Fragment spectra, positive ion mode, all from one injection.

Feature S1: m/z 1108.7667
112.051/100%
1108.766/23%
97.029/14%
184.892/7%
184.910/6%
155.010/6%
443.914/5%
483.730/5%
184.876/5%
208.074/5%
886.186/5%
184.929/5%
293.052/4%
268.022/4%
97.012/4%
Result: Fragments with one fitting formula: 112.051 C4H6N3O+, 97.029 C5H5O2+. Formula: undetermined. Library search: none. Retention time: 3179 s.

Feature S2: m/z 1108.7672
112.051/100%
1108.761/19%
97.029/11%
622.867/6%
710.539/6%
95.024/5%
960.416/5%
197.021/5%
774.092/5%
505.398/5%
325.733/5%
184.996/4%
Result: Fragments with one fitting formula: 112.051 C4H6N3O+, 97.029 C5H5O2+, 95.024 C4H3N2O+. Formula: undetermined. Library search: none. Retention time: 3224 s.

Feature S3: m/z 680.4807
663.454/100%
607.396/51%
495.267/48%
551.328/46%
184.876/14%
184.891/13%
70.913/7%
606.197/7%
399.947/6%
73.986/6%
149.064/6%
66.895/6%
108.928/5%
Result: The ion is C42H67NO4P+. Another ion of the same compound would help confirm this. Retention time: 3249 s.

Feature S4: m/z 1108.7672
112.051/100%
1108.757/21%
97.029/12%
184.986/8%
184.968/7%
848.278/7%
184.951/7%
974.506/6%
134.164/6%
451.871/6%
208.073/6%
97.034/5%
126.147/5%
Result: Fragments with one fitting formula: 112.051 C4H6N3O+, 97.029 C5H5O2+. Formula: undetermined. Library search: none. Retention time: 3250 s.

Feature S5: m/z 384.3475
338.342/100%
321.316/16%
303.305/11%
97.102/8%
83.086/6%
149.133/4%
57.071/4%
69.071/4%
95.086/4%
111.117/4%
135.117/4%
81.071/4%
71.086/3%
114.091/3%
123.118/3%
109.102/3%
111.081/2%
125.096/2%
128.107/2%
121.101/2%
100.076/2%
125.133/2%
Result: The ion is C23H46NO3+. Retention time: 3271 s.

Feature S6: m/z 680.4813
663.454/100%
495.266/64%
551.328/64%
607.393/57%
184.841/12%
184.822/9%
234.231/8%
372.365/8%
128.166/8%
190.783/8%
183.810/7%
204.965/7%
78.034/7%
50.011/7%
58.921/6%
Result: The ion is C42H67NO4P+. Retention time: 3288 s.

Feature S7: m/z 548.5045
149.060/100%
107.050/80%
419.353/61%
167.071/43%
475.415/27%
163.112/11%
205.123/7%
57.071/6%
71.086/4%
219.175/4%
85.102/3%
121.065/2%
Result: Likely Irganox 1076, CCCCCCCCCCCCCCCCCCOC(=O)CCc1cc(C(C)(C)C)c(O)c(C(C)(C)C)c1 or a close isomer (C35H62O3, [M+NH4]+). Retention time: 3294 s.
Chance of each structure for C35H62O3 [M+NH4]+: Irganox 1076, CCCCCCCCCCCCCCCCCCOC(=O)CCc1cc(C(C)(C)C)c(O)c(C(C)(C)C)c1, p=0.73; octadecyl 3-(2,3-ditert-butyl-4-hydroxyphenyl)propanoate, CCCCCCCCCCCCCCCCCCOC(=O)CCc1ccc(O)c(C(C)(C)C)c1C(C)(C)C, p=0.05; not listed, p=0.22
Peak assignments: 205.123 C13H17O2+; 167.071 C9H11O3+; 163.112 C11H15O+; 149.060 C9H9O2+; 107.050 C7H7O+; 71.086 C5H11+; 57.071 C4H9+

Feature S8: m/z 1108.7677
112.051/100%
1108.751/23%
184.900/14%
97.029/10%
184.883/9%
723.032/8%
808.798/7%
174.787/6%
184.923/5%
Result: Fragments with one fitting formula: 112.051 C4H6N3O+, 97.029 C5H5O2+. Formula: undetermined. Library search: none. Retention time: 3315 s.

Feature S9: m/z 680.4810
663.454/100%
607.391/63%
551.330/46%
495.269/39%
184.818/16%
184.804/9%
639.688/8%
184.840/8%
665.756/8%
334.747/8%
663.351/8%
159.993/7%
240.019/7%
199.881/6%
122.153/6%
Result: Ion formula probably C42H67NO4P+. Retention time: 3339 s.

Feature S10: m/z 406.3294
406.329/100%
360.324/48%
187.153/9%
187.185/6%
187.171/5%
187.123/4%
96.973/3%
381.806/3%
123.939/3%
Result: Ion formula probably C23H45NNaO3+. Another ion of the same compound would help confirm this. Retention time: 3397 s.

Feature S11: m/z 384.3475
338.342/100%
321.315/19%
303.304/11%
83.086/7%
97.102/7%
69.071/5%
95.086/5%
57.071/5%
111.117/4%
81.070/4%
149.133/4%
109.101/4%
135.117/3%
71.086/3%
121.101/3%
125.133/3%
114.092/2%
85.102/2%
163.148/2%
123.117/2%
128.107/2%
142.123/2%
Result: The ion is C23H46NO3+. Retention time: 3429 s.

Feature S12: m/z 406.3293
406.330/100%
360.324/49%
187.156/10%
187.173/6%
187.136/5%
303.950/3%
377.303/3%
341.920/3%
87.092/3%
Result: Mass differences fit CH2O2 to 360.324. Fragments with one fitting formula: 87.092 C4H11N2+. Formula: undetermined. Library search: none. Retention time: 3452 s.

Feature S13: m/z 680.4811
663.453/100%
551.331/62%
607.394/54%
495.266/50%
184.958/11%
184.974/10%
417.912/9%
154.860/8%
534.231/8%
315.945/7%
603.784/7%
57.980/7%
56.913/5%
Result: The ion is C42H67NO4P+. Another ion of the same compound would help confirm this. Retention time: 3494 s.

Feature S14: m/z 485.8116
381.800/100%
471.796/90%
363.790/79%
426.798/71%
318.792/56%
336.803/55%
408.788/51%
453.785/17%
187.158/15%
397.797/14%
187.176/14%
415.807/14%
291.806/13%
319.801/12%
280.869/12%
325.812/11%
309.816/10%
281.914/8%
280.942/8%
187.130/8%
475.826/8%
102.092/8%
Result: Reads as inorganic or metal-containing ion. Retention time: 3494 s.

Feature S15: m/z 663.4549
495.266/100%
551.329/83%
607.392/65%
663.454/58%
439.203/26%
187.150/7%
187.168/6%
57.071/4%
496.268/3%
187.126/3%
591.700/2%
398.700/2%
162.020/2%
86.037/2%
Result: Likely Tris(2,4-di-tert-butylphenyl)phosphate, CC(C)(C)c1ccc(OP(=O)(Oc2ccc(C(C)(C)C)cc2C(C)(C)C)Oc2ccc(C(C)(C)C)cc2C(C)(C)C)c(C(C)(C)C)c1 (C42H63O4P, [M+H]+). Retention time: 3530 s.

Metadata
Source: Halapricum desulfurican
Instrument: Q Exactive
Sample metadata: strain: HSR12-1; material: archaeal cells, intact polar lipids
Project: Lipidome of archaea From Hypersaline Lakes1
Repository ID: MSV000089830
